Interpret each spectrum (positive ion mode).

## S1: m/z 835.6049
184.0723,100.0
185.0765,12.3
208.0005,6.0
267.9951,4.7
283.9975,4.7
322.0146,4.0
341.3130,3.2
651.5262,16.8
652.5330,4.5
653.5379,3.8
Probably PC 40:6, C48H84NO8P, as [M+H]+. What was isolated is the M+1 isotope of that ion. RT 570 s.

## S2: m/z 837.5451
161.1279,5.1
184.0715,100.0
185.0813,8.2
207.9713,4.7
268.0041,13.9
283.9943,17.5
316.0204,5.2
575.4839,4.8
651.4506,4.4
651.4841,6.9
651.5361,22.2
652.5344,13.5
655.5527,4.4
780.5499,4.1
Tentatively the lipid PS 40:6 (C46H78NO10P, [M+H]+). What was isolated is the M+1 isotope of that ion. RT 575 s.

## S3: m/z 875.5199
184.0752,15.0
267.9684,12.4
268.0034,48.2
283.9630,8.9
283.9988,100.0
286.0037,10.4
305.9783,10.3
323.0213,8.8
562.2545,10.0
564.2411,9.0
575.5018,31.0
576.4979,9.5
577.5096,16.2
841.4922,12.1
Unassigned. RT 591 s.

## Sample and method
Species: Mus musculus
Instrument: maXis
Study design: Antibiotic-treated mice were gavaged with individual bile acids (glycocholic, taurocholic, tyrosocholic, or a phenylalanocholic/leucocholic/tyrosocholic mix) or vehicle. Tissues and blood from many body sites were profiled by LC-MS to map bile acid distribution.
Health: healthy
Background: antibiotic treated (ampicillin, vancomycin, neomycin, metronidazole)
Treatment: gavage of Taurocholic acid
Extract: methanol-water (7:3)
Method: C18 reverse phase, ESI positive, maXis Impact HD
Material: esophagus
Title: Antibiotic Mice All Tissue
Accession: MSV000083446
